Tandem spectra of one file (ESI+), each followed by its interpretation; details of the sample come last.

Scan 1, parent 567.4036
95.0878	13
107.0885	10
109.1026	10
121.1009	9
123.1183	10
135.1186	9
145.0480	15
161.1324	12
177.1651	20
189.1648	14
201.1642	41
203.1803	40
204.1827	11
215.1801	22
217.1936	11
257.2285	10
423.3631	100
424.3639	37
Ion formula probably C36H55O5+. Confidence 0.88. RT = 8.3 min.
Assigned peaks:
- 121.1009: C9H13+
- 161.1324: C12H17+
- 177.1651: C13H21+
- 189.1648: C14H21+
- 201.1642: C15H21+
- 203.1803: C15H23+
- 215.1801: C16H23+
- 423.3631: C30H47O+
Possible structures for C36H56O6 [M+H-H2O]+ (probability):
- CC1=C(O)C(=O)CC(OC2CC(C)(C)CC3C4=CCC5C6(C)CCC(O)C(C)(CO)C6CCC5(C)C4(C)CCC23C)O1: 0.14
- other: 0.86

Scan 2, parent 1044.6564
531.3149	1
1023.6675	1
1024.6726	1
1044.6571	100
The ion is C52H91N7NaO13+. Another ion of the same compound would help confirm this. RT = 8.8 min

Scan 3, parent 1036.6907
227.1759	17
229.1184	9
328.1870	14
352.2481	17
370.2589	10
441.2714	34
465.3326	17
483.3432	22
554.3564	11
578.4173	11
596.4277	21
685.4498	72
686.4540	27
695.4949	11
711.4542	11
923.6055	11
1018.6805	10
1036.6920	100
C53H94N7O13+; most likely C53H93N7O13 as [M+H]+. No structure assigned. This scan alone may not settle the call. Confidence 0.92. RT = 9.1 min.
Assigned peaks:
- 227.1759: C12H23N2O2+
- 229.1184: C10H17N2O4+
- 328.1870: C15H26N3O5+
- 596.4277: C32H58N3O7+
- 1018.6805: C53H92N7O12+
- 1036.6920: C53H94N7O13+ precursor
Possible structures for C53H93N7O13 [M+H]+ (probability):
- Surfactin C, CC(C)CCCCCCCCCC1CC(O)=NC(CCC(=O)O)C(O)=NC(CC(C)C)C(O)=NC(CC(C)C)C(O)=NC(C(C)C)C(O)=NC(CC(=O)O)C(O)=NC(CC(C)C)C(O)=NC(CC(C)C)C(=O)O1: 0.10
- CCCCCCCCCCCCC1CC(=O)NC(CCC(=O)O)C(=O)NC(CC(C)C)C(=O)NC(CC(C)C)C(=O)NC(C(C)C)C(=O)NC(CC(=O)O)C(=O)NC(CC(C)C)C(=O)NC(CC(C)C)C(=O)O1: 0.10
- CCC(C)CCCCCCCCC1CC(O)=NC(CCC(=O)O)C(O)=NC(CC(C)C)C(O)=NC(CC(C)C)C(O)=NC(C(C)C)C(O)=NC(CC(=O)O)C(O)=NC(CC(C)C)C(O)=NC(CC(C)C)C(=O)O1: 0.06
- CC(C)CCCCCCCCCCC1OC(=O)C(CC(C)C)NC(=O)C(CC(C)C)NC(=O)C(CC(=O)O)NC(=O)C(C(C)C)NC(=O)C(CC(C)C)NC(=O)C(CC(C)C)NC(=O)C(CCC(=O)O)NC1=O: 0.03
- other: 0.71

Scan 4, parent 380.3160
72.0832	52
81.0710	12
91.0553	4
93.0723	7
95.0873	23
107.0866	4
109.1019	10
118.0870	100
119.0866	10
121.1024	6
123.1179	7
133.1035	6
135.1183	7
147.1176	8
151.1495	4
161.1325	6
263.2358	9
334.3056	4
Ion formula probably C23H42NO3+. This scan alone may not settle the call. Confidence 0.87. RT = 8.4 min.
Assigned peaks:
- 81.0710: C6H9+
- 107.0866: C8H11+
- 109.1019: C8H13+
- 118.0870: C5H12NO2+
- 119.0866: C9H11+
- 121.1024: C9H13+
- 123.1179: C9H15+
- 147.1176: C11H15+
- 151.1495: C11H19+
- 161.1325: C12H17+

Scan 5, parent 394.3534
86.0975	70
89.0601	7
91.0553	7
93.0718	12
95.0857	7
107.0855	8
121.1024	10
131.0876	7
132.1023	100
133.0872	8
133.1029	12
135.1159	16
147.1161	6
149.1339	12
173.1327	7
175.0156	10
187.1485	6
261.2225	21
By mass alone: 173.1327 C13H17+, 132.1023 C6H14NO2+, 107.0855 C8H11+, 95.0857 C7H11+, 89.0601 C4H9O2+. Formula: undetermined. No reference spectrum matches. RT = 8.2 min

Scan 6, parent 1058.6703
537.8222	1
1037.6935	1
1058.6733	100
The ion is C53H93N7NaO13+. Another ion of the same compound would help confirm this. RT = 9.0 min

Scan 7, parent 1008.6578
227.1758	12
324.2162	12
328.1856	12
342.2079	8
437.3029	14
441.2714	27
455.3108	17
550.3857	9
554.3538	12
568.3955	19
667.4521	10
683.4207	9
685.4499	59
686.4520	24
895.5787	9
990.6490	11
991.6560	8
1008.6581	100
Likely Surfactin A, CC(C)CCCCCCCC1CC(=O)NC(CCC(=O)O)C(=O)NC(CC(C)C)C(=O)NC(CC(C)C)C(=O)NC(C(C)C)C(=O)NC(CC(=O)O)C(=O)NC(CC(C)C)C(=O)NC(CC(C)C)C(=O)O1 or a close isomer (C51H89N7O13, [M+H]+). Class: Peptidomimetics. Confidence 0.89. RT = 8.6 min.
Assigned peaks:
- 227.1758: C12H23N2O2+
- 324.2162: C14H26N7O2+
- 342.2079: C21H28NO3+
- 667.4521: C31H63N4O11+
- 683.4207: C29H59N6O12+
- 990.6490: C51H88N7O12+
- 991.6560: C51H89N7O12+•
- 1008.6581: C51H90N7O13+ precursor
Possible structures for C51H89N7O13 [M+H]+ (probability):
- Surfactin A, CC(C)CCCCCCCC1CC(=O)NC(CCC(=O)O)C(=O)NC(CC(C)C)C(=O)NC(CC(C)C)C(=O)NC(C(C)C)C(=O)NC(CC(=O)O)C(=O)NC(CC(C)C)C(=O)NC(CC(C)C)C(=O)O1: 0.13
- CCC(C)CCCCCCC1CC(=O)NC(CCC(=O)O)C(=O)NC(CC(C)C)C(=O)NC(CC(C)C)C(=O)NC(C(C)C)C(=O)NC(CC(=O)O)C(=O)NC(CC(C)C)C(=O)NC(CC(C)C)C(=O)O1: 0.07
- CCC(C)C1NC(=O)C(CC(C)C)NC(=O)C(CC(=O)O)NC(=O)C(C(C)C)NC(=O)C(CC(C)C)NC(=O)C(CC(C)C)NC(=O)C(CCC(=O)O)NC(=O)CC(CCCCCCCC(C)C)OC1=O: 0.05
- other: 0.75

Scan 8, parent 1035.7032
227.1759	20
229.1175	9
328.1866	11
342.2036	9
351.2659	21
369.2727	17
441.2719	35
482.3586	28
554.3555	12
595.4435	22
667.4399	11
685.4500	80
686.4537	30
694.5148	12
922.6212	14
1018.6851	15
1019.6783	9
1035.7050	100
[M+H]+ of C53H94N8O12; a weak lead is Halobacillin, CCCCCCCCCCCCC1CC(=O)NC(CCC(N)=O)C(=O)NC(CC(C)C)C(=O)NC(CC(C)C)C(=O)NC(C(C)C)C(=O)NC(CC(=O)O)C(=O)NC(CC(C)C)C(=O)NC(C(C)CC)C(=O)O1 or something close to it. Class: Peptidomimetics. Confidence 0.52. RT = 9.2 min.
Assigned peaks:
- 227.1759: C12H23N2O2+
- 229.1175: C8H15N5O3+•
- 351.2659: C20H35N2O3+
- 1018.6851: C53H92N7O12+
- 1019.6783: C52H91N8O12+
- 1035.7050: C53H95N8O12+ precursor

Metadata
Source given for the study: food metagenome
Instrument: maXis
Method: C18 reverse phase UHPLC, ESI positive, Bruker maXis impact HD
Food category: food_source_plant
Material: Miso_fermented_soybean_paste
Extract: ethanol-water (19:1)
Setting: solid material, frozen
Study: GFOP - Food - Beverage - Data set 1
